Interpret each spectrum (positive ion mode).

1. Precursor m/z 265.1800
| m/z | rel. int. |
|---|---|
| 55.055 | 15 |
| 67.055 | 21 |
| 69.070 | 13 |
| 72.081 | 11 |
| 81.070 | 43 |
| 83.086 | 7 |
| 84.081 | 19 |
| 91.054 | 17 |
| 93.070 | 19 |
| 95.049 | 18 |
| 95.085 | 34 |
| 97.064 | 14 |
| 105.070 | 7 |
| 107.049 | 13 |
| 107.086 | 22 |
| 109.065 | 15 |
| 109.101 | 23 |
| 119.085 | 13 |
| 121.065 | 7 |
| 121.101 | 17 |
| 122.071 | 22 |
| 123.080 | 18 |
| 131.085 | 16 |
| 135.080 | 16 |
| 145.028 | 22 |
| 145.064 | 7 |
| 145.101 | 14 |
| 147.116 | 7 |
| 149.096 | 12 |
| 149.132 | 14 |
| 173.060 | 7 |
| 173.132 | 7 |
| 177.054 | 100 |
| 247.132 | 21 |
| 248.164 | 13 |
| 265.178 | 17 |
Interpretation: By mass alone: 173.132 C13H17+, 149.132 C11H17+, 147.116 C11H15+, 145.101 C11H13+, 135.080 C9H11O+, 131.085 C10H11+, 121.101 C9H13+, 121.065 C8H9O+, 119.085 C9H11+, 109.101 C8H13+, 109.065 C7H9O+, 107.086 C8H11+, 107.049 C7H7O+, 105.070 C8H9+, 95.085 C7H11+, 95.049 C6H7O+, 93.070 C7H9+, 91.054 C7H7+, 84.081 C5H10N+, 83.086 C6H11+, 81.070 C6H9+, 72.081 C4H10N+, 69.070 C5H9+, 67.055 C5H7+, 55.055 C4H7+. Retention 4.0 min.

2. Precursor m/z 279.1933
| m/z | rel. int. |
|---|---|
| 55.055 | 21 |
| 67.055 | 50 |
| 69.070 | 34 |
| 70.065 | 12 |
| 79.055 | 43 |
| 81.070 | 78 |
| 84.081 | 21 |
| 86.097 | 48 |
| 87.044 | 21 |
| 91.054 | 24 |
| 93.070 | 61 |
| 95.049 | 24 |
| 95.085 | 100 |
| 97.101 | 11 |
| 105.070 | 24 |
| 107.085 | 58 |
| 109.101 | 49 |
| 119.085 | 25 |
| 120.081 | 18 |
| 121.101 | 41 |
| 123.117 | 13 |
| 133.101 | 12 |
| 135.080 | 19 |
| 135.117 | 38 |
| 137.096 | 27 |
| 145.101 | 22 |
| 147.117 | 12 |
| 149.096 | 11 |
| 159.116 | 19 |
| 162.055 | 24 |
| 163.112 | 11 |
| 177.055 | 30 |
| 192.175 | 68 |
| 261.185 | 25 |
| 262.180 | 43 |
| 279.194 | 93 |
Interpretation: By mass alone: 159.116 C12H15+, 123.117 C9H15+, 119.085 C9H11+, 109.101 C8H13+, 97.101 C7H13+, 95.085 C7H11+, 87.044 C4H7O2+, 86.097 C5H12N+, 84.081 C5H10N+, 81.070 C6H9+, 79.055 C6H7+, 70.065 C4H8N+, 69.070 C5H9+, 67.055 C5H7+, 55.055 C4H7+. Retention 4.0 min.

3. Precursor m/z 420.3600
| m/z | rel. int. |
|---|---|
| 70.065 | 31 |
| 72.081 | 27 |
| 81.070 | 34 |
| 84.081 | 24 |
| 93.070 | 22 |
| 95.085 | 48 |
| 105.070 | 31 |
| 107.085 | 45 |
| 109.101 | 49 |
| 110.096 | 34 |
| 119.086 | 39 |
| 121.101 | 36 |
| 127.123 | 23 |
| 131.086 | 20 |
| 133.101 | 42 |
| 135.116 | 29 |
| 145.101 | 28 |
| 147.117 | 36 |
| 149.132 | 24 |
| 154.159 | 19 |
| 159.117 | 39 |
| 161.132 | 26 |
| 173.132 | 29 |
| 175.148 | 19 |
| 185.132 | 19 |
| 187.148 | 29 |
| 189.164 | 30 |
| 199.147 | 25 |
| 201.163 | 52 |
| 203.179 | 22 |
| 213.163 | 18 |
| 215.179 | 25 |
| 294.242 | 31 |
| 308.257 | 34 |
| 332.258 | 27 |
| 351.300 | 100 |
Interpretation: By mass alone: 173.132 C13H17+, 161.132 C12H17+, 159.117 C12H15+, 154.159 C10H20N+, 149.132 C11H17+, 147.117 C11H15+, 145.101 C11H13+, 135.116 C10H15+, 133.101 C10H13+, 131.086 C10H11+, 127.123 C7H15N2+, 121.101 C9H13+, 119.086 C9H11+, 110.096 C7H12N+, 109.101 C8H13+, 107.085 C8H11+, 105.070 C8H9+, 95.085 C7H11+, 93.070 C7H9+, 84.081 C5H10N+, 81.070 C6H9+, 72.081 C4H10N+, 70.065 C4H8N+. Retention 4.0 min.

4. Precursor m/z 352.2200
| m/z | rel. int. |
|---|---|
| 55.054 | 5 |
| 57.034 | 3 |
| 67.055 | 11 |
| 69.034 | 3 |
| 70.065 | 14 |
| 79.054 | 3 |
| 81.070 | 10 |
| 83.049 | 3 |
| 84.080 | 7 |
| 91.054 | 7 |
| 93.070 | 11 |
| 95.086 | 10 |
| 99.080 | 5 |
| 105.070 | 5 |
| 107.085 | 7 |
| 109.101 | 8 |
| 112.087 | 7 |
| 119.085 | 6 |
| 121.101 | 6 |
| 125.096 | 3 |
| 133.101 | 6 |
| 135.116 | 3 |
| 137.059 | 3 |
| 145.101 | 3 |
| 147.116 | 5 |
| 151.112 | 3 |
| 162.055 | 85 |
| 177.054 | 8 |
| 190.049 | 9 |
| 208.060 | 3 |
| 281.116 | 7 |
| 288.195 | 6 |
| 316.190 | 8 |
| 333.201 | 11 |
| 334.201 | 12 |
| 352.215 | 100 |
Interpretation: By mass alone: 147.116 C11H15+, 133.101 C10H13+, 121.101 C9H13+, 119.085 C9H11+, 112.087 C5H10N3+, 109.101 C8H13+, 107.085 C8H11+, 105.070 C8H9+, 95.086 C7H11+, 93.070 C7H9+, 91.054 C7H7+, 84.080 C5H10N+, 81.070 C6H9+, 70.065 C4H8N+, 67.055 C5H7+, 55.054 C4H7+. Retention 4.1 min.

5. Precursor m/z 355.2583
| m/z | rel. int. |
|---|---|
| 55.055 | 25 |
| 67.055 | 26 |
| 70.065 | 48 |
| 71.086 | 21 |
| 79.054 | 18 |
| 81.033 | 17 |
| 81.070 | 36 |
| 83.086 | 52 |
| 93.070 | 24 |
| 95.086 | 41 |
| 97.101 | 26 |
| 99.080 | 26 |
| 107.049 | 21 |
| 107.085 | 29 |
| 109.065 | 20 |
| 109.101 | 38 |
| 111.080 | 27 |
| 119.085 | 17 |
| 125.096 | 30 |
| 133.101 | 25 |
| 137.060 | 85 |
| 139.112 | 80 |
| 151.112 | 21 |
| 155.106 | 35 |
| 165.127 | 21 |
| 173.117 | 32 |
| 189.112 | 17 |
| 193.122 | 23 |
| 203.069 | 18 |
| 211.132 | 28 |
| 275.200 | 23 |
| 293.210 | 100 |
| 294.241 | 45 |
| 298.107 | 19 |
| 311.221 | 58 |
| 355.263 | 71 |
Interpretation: Ranked ion formulas (unconfirmed): C19H35N2O4+, score 0.79. If right, neutral C19H34N2O4, [M+H]+. If C19H35N2O4+: fragments: 311.221 C18H31O4+, 294.241 C18H32NO2+, 293.210 C18H29O3+, 275.200 C18H27O2+, 211.132 C12H19O3+, 193.122 C12H17O2+, 189.112 C9H17O4+, 173.117 C9H17O3+, 165.127 C11H17O+, 155.106 C9H15O2+, 151.112 C10H15O+, 139.112 C9H15O+, 137.060 C8H9O2+, 133.101 C10H13+, 125.096 C8H13O+, 119.085 C9H11+, 111.080 C7H11O+, 109.101 C8H13+, 109.065 C7H9O+, 107.085 C8H11+, 107.049 C7H7O+, 99.080 C6H11O+, 97.101 C7H13+, 95.086 C7H11+, 93.070 C7H9+, 83.086 C6H11+, 81.070 C6H9+, 81.033 C5H5O+, 79.054 C6H7+, 71.086 C5H11+, 70.065 C4H8N+, 67.055 C5H7+, 55.055 C4H7+. Retention 4.2 min.

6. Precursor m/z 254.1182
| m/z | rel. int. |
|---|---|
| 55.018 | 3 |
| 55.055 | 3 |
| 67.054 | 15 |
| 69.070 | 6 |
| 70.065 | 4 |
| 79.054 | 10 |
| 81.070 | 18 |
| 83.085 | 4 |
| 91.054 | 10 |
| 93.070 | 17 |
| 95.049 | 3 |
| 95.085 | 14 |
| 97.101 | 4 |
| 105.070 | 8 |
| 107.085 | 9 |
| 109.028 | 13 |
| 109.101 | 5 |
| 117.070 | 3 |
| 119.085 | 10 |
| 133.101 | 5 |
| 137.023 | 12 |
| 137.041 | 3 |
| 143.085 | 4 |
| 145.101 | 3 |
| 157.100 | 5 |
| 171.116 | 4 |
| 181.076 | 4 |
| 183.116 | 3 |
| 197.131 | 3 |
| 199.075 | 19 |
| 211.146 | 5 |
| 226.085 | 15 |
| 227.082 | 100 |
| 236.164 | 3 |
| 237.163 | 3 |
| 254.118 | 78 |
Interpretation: Ion formula probably C11H21NNaO2S+. Another ion of the same compound would help confirm this. Retention 4.3 min.

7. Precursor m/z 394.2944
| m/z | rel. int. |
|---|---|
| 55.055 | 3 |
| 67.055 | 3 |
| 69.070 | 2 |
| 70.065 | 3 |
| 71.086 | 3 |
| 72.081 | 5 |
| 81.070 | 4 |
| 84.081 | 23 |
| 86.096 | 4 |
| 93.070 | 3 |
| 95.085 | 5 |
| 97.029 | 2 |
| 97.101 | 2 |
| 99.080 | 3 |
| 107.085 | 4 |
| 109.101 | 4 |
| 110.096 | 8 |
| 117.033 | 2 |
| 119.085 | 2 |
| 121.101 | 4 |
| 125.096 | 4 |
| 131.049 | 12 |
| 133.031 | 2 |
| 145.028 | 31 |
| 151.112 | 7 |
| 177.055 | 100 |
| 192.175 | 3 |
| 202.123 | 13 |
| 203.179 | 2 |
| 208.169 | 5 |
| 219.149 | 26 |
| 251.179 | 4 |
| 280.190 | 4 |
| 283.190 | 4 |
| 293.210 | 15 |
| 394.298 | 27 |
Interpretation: Ion formula probably C23H40NO4+. Another ion of the same compound would help confirm this. Confidence 0.87. Retention 4.3 min.
Peak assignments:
  394.298 = C23H40NO4+ precursor
  293.210 = C18H29O3+
  208.169 = C13H22NO+
  202.123 = C13H16NO+
  177.055 = C10H9O3+
  151.112 = C10H15O+
  145.028 = C9H5O2+
  131.049 = C9H7O+
  110.096 = C7H12N+
  109.101 = C8H13+
  95.085 = C7H11+
  84.081 = C5H10N+
  72.081 = C4H10N+

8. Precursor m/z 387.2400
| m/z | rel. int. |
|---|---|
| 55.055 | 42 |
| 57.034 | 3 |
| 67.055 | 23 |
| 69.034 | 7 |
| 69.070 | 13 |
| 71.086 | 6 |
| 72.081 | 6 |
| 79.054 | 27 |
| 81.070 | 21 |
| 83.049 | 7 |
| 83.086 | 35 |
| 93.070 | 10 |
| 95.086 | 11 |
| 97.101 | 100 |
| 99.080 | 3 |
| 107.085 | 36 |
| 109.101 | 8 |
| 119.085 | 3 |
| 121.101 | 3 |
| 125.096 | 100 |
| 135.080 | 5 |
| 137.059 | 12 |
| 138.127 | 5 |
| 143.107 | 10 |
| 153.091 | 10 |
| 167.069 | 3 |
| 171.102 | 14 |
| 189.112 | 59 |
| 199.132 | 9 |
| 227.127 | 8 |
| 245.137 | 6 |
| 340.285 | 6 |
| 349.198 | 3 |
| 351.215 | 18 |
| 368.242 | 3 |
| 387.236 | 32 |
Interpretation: By mass alone: 171.102 C9H15O3+, 143.107 C8H15O2+, 138.127 C9H16N+, 125.096 C8H13O+, 109.101 C8H13+, 107.085 C8H11+, 97.101 C7H13+, 95.086 C7H11+, 93.070 C7H9+, 83.086 C6H11+, 83.049 C5H7O+, 81.070 C6H9+, 79.054 C6H7+, 72.081 C4H10N+, 71.086 C5H11+, 69.070 C5H9+, 69.034 C4H5O+, 67.055 C5H7+, 55.055 C4H7+. Retention 4.5 min.

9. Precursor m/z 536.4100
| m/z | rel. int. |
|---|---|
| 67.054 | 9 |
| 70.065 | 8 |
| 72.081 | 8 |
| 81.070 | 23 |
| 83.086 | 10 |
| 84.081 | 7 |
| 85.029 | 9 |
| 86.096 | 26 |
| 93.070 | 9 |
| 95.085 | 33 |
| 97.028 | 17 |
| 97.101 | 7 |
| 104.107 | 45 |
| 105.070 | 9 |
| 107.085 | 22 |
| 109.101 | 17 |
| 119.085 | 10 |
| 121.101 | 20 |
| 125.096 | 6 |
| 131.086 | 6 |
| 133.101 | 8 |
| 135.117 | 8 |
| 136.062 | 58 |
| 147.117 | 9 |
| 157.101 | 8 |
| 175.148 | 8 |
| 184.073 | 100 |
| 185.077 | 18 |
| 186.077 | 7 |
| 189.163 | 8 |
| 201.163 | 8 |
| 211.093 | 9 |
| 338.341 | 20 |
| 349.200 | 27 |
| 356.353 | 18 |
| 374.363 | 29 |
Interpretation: By mass alone: 157.101 C12H13+, 147.117 C11H15+, 136.062 C5H6N5+, 135.117 C10H15+, 133.101 C10H13+, 131.086 C10H11+, 125.096 C8H13O+, 121.101 C9H13+, 119.085 C9H11+, 109.101 C8H13+, 107.085 C8H11+, 105.070 C8H9+, 104.107 C5H14NO+, 97.101 C7H13+, 97.028 C5H5O2+, 95.085 C7H11+, 93.070 C7H9+, 86.096 C5H12N+, 85.029 C4H5O2+, 84.081 C5H10N+, 83.086 C6H11+, 81.070 C6H9+, 72.081 C4H10N+, 70.065 C4H8N+, 67.054 C5H7+. Retention 4.6 min.

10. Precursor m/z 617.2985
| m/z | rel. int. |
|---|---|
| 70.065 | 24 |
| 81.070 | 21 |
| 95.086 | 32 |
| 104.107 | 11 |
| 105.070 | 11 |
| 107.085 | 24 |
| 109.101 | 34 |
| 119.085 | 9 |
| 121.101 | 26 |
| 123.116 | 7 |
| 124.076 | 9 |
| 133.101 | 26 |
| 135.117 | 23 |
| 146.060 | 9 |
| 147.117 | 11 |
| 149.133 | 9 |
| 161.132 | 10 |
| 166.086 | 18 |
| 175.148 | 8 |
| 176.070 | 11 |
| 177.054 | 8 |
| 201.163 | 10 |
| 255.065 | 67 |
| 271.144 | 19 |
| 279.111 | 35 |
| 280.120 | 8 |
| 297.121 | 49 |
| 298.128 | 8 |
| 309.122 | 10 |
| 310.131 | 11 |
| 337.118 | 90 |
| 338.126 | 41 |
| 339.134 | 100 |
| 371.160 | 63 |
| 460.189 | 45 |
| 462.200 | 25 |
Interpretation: By mass alone: 161.132 C12H17+, 149.133 C11H17+, 147.117 C11H15+, 135.117 C10H15+, 133.101 C10H13+, 124.076 C7H10NO+, 121.101 C9H13+, 119.085 C9H11+, 109.101 C8H13+, 107.085 C8H11+, 105.070 C8H9+, 104.107 C5H14NO+, 95.086 C7H11+, 81.070 C6H9+, 70.065 C4H8N+. Retention 4.7 min.

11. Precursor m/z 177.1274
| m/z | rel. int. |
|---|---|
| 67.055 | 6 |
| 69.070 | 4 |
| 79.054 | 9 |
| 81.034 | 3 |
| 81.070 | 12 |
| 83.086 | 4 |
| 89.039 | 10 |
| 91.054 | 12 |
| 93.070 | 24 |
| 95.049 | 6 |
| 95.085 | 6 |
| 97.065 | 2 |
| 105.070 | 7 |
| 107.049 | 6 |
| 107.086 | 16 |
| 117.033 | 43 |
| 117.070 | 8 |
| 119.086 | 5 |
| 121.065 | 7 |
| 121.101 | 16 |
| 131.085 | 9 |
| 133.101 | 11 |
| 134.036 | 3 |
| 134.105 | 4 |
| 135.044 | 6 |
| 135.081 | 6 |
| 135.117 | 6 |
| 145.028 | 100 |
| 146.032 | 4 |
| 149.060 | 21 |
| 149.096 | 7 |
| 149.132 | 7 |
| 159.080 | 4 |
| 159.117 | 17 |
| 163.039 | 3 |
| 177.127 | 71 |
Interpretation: The ion is C12H17O+. Retention 4.7 min.

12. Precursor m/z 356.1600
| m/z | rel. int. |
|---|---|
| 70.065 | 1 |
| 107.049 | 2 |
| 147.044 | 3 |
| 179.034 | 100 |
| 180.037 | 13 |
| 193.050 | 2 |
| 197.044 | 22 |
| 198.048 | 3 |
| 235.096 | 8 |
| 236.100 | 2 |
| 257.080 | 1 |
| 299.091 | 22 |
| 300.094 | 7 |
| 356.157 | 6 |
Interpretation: Ranked ion formulas (unconfirmed): C19H22N3O4+, score 0.73. If right, neutral C19H21N3O4, [M+H]+. If C19H22N3O4+: assigned ions: 235.096 C13H15O4+, 179.034 C9H7O4+. Retention 4.8 min.

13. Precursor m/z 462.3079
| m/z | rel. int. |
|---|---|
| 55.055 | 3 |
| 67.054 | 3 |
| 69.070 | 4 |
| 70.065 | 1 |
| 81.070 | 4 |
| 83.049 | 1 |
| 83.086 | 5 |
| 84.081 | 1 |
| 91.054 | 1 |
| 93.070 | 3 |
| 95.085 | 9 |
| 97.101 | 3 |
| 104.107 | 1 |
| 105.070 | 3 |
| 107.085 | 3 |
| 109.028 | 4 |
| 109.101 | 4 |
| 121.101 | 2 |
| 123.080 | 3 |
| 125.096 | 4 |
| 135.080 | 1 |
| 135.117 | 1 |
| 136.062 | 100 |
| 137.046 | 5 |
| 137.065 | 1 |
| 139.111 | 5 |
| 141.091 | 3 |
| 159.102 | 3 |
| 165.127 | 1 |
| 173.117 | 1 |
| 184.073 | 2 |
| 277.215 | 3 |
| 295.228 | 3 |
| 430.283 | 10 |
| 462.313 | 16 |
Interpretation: Mass differences fit CH4O to 430.283. By mass alone: 136.062 C5H6N5+, 95.085 C7H11+, 83.086 C6H11+. Retention 4.8 min.

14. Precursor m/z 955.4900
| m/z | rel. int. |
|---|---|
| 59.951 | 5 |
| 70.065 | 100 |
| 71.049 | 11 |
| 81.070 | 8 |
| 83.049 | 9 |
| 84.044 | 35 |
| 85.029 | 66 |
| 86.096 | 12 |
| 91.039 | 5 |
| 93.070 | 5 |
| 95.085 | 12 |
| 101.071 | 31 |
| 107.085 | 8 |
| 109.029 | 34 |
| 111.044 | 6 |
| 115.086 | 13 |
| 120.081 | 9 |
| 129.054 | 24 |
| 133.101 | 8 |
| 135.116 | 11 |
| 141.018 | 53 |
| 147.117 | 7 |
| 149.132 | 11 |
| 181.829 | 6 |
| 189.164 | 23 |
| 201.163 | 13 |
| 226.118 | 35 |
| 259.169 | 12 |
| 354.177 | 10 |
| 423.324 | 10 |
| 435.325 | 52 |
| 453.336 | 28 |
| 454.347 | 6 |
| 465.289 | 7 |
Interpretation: By mass alone: 149.132 C11H17+, 147.117 C11H15+, 135.116 C10H15+, 133.101 C10H13+, 129.054 C6H9O3+, 120.081 C8H10N+, 115.086 C5H11N2O+, 111.044 C6H7O2+, 109.029 C6H5O2+, 107.085 C8H11+, 101.071 C4H9N2O+, 95.085 C7H11+, 93.070 C7H9+, 91.039 C3H7O3+, 86.096 C5H12N+, 85.029 C4H5O2+, 84.044 C4H6NO+, 83.049 C5H7O+, 81.070 C6H9+, 71.049 C4H7O+, 70.065 C4H8N+. Retention 4.8 min.

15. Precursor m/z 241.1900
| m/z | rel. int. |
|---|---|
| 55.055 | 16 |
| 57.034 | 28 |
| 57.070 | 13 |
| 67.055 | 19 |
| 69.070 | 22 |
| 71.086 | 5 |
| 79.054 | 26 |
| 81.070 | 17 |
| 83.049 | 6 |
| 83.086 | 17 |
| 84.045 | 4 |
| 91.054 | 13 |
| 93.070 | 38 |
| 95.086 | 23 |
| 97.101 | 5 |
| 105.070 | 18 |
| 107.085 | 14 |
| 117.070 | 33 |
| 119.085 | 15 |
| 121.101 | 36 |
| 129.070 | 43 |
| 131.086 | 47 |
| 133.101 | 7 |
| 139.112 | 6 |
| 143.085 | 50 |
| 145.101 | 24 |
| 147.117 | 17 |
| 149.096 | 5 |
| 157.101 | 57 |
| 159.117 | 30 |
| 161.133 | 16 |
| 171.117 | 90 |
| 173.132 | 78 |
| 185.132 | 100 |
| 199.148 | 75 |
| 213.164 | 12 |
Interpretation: By mass alone: 139.112 C9H15O+, 121.101 C9H13+, 107.085 C8H11+, 97.101 C7H13+, 95.086 C7H11+, 93.070 C7H9+, 83.086 C6H11+, 83.049 C5H7O+, 81.070 C6H9+, 79.054 C6H7+, 71.086 C5H11+, 69.070 C5H9+, 67.055 C5H7+, 57.070 C4H9+, 57.034 C3H5O+, 55.055 C4H7+. Retention 5.0 min.

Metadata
Source given for the study: C57BL/6N
Mass spectrometer: Q Exactive
Extract: methanol-water (1:1)
Material: control food
Time: post stress
Method: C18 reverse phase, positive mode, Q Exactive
Latitude and longitude as deposited: 42.06 N, 87.67 W
Study: ONR Primary - Stool
